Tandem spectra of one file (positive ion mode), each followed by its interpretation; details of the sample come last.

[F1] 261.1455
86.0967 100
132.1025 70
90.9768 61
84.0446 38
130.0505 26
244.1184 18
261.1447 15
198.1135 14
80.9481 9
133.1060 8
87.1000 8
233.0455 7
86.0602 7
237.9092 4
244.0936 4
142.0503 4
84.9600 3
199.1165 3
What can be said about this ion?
[M+H]+ of C11H20N2O5; a weak lead is gamma-Glutamylleucine, CC(C)CC(NC(=O)CCC(N)C(=O)O)C(=O)O or something close to it. Likely class: Carboxylic acids and derivatives. Estimated probability 0.55. RT = 1.2 min.
Chance of each structure for C11H20N2O5 [M+H]+: 55% gamma-Glutamylleucine, CC(C)CC(NC(=O)CCC(N)C(=O)O)C(=O)O; 15% gamma-Glu-Ile, CCC(C)C(NC(=O)CCC(N)C(=O)O)C(=O)O; 8% 2-[[(4S)-4-amino-4-carboxybutanoyl]amino]hexanoic acid, CCCCC(NC(=O)CCC(N)C(=O)O)C(=O)O; 22% something else
Fragment ions: 261.1447: precursor; 244.1184: C11H18NO5+ (NH3 lost); 198.1135: C10H16NO3+ (CH5NO2 lost); 132.1025: C6H14NO2+ (C5H7NO3 lost); 130.0505: C5H8NO3+ (C6H13NO2 lost); 86.0967: C5H12N+ (C6H9NO5 lost); 86.0602: C4H8NO+ (C7H13NO4 lost); 84.0446: C4H6NO+ (C7H15NO4 lost)

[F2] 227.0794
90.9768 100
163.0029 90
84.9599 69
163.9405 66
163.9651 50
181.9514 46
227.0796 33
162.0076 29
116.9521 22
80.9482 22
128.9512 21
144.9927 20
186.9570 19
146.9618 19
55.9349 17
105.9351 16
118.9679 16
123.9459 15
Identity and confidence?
Ion formula C11H12N2NaO2+; adduct and structure open. Much of the strong signal is not assigned to this ion. RT = 1.2 min

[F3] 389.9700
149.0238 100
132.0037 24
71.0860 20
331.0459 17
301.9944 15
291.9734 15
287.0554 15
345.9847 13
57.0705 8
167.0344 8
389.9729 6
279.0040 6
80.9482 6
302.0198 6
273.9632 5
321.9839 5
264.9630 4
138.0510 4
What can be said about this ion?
Low-mass fragments fit 71.0860 C5H11+, 57.0705 C4H9+. RT = 1.3 min

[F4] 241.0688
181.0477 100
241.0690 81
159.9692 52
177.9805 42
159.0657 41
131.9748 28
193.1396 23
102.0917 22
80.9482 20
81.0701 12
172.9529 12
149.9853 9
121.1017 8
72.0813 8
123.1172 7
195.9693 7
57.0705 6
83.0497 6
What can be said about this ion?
[M+Na]+ of C9H14O6; best candidate, uncertain: triacetin, CC(=O)OCC(COC(C)=O)OC(C)=O. RT = 1.3 min

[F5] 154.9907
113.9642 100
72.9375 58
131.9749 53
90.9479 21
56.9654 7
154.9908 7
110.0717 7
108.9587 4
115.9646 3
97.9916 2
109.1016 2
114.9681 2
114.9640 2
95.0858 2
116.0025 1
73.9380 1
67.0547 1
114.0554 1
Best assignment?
Reads as inorganic or metal-containing ion. Estimated probability 0.80. RT = 1.3 min

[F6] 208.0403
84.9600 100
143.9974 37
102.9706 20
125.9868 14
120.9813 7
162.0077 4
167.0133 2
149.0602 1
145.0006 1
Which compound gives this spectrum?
Probably not a sample metabolite as such: calcium adduct ion, CaC7H10N3O2+. Estimated probability 0.80. RT = 1.3 min

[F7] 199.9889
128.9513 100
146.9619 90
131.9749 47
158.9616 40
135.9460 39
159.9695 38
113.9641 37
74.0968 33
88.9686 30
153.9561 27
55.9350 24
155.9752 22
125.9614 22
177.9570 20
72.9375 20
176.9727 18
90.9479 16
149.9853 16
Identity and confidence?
Reads as inorganic or metal-containing ion. Estimated probability 0.80. RT = 1.3 min

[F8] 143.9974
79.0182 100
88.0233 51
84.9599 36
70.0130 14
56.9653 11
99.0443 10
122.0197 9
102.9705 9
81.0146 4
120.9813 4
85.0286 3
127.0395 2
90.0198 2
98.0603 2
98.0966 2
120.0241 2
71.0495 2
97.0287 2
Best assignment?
Low-mass fragments fit 79.0182 C5H3O+. RT = 1.3 min

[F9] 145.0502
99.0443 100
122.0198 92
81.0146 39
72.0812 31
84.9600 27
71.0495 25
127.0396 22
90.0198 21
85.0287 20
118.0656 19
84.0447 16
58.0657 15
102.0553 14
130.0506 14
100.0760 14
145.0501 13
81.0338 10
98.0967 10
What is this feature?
Ion formula C6H9O4+; adduct and structure open. Much of the strong signal is not assigned to this ion. RT = 1.3 min

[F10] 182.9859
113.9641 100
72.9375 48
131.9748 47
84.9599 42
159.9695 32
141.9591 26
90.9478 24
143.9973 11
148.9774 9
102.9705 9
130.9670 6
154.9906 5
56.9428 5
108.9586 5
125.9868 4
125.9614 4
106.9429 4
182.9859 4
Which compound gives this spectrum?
Reads as inorganic or metal-containing ion. Estimated probability 0.80. RT = 1.3 min

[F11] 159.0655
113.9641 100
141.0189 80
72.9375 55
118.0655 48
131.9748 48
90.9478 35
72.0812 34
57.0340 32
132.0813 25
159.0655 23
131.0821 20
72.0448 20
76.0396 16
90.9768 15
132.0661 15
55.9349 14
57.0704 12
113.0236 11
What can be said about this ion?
Ion formula probably C7H11O4+. A better scan would help confirm this. Much of the strong signal is not assigned to this ion. RT = 1.3 min

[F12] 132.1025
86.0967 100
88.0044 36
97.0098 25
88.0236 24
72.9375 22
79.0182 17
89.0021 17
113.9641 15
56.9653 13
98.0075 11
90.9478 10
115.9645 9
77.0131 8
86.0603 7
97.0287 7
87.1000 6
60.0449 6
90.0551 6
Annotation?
[M+H]+ of C6H13NO2; a weak lead is Leucine, CC(C)CC(N)C(=O)O or something close to it. Much of the strong signal is not assigned to this ion. RT = 1.3 min

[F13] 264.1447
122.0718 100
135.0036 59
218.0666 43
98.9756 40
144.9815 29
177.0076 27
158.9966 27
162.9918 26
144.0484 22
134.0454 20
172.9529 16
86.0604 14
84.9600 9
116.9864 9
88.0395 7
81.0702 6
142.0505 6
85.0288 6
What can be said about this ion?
Low-mass fragments fit 88.0395 C3H6NO2+, 86.0604 C4H8NO+, 85.0288 C4H5O2+, 81.0702 C6H9+. RT = 1.4 min

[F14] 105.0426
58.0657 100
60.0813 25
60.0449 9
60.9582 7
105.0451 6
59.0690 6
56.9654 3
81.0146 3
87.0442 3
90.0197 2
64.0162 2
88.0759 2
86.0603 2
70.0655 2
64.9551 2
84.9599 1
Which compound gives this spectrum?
Ion formula C4H6N2Na+; adduct and structure open. Another ion of the same compound would help confirm this. RT = 1.4 min

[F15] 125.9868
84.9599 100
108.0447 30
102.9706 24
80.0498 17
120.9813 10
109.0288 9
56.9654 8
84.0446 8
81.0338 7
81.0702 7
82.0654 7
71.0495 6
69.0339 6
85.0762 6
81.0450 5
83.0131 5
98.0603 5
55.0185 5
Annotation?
Probably not a sample metabolite as such: calcium adduct ion, CaC3H4NO2+. Estimated probability 0.65. RT = 1.4 min

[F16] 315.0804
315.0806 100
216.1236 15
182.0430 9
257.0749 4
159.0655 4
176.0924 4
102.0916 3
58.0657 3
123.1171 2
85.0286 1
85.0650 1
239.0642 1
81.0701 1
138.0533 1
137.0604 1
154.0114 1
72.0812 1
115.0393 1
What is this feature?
Ion formula C10H16N2NaO8+; adduct and structure open. Likely class: Carboxylic acids and derivatives. Estimated probability 0.97. RT = 1.5 min.
Fragment ions: 315.0806: precursor; 257.0749: C8H14N2NaO6+ (C2H2O2 lost); 239.0642: C8H12N2NaO5+ (C2H4O3 lost); 182.0430: C6H9NNaO4+ (C4H7NO4 lost); 176.0924: C7H14NO4+ (C3H2NNaO4 lost); 159.0655: C7H11O4+ (C3H5N2NaO4 lost); 154.0114: C4H5NNaO4+ (C6H11NO4 lost); 138.0533: C5H9NNaO2+ (C5H7NO6 lost); 137.0604: C8H9O2+ (C2H7N2NaO6 lost); 115.0393: C5H7O3+; 102.0916: C5H12NO+; 85.0650: C5H9O+; 85.0286: C4H5O2+; 81.0701: C6H9+; 72.0812: C4H10N+; 58.0657: C3H8N+

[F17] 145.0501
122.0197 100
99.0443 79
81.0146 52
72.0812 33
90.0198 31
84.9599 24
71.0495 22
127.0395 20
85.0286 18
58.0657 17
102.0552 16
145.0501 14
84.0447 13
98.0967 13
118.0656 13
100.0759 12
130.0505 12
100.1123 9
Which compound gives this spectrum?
Ion formula C6H9O4+; adduct and structure open. Much of the strong signal is not assigned to this ion. RT = 1.5 min

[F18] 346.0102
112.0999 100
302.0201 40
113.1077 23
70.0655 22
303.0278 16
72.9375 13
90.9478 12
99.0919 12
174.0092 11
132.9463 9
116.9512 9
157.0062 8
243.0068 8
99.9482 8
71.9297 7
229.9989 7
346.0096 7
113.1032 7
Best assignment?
Probably not a sample metabolite as such: iron adduct ion, FeC10H14N2O8+. Estimated probability 0.61. RT = 1.5 min

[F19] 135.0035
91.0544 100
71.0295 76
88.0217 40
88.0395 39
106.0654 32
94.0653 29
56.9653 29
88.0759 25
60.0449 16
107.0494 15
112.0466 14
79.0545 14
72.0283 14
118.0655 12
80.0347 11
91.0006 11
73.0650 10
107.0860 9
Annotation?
Ion formula probably C2H3N2O5+. May be an in-source fragment. Much of the strong signal is not assigned to this ion. RT = 1.5 min

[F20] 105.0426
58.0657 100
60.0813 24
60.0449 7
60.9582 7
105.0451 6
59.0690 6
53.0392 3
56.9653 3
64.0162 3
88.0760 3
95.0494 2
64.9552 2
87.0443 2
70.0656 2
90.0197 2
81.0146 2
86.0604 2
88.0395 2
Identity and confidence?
Ion formula C4H6N2Na+; adduct and structure open. Another ion of the same compound would help confirm this. RT = 1.6 min

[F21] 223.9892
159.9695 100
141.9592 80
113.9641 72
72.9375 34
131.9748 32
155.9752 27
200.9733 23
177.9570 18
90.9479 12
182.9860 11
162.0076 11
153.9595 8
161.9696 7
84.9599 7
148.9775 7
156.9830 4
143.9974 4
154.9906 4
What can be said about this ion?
Reads as inorganic or metal-containing ion. Estimated probability 0.80. RT = 1.6 min

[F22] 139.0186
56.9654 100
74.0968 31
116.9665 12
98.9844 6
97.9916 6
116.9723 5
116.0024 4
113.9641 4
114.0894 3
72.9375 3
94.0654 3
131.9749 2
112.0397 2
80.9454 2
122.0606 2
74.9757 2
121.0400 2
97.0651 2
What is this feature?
Reads as inorganic or metal-containing ion. Estimated probability 0.80. RT = 1.6 min

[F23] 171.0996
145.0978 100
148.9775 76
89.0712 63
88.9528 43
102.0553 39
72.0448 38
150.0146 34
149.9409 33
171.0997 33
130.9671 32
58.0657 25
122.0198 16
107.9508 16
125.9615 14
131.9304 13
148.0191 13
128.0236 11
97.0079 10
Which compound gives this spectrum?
Ion formula C7H16NaO3+; adduct and structure open. Another ion of the same compound would help confirm this. Much of the strong signal is not assigned to this ion. RT = 1.6 min

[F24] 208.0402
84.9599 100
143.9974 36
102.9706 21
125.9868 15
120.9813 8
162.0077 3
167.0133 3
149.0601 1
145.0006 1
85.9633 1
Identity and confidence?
Probably not a sample metabolite as such: calcium adduct ion, CaC7H10N3O2+. Estimated probability 0.80. RT = 1.6 min

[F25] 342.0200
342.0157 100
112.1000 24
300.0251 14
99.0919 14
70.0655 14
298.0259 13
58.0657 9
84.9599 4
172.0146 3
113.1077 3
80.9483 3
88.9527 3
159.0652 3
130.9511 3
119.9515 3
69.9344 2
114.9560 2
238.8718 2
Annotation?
Low-mass fragments fit 113.1077 C6H13N2+, 99.0919 C5H11N2+, 70.0655 C4H8N+, 58.0657 C3H8N+. RT = 1.6 min

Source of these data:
Species: Mus musculus
Acquired on: Q Exactive
Preparation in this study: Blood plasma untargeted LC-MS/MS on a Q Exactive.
Time: 10 weeks
Material: blood plasma
Study: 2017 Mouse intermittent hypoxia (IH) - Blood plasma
Tags: intermittent hypoxia, Blood plasma
Accession: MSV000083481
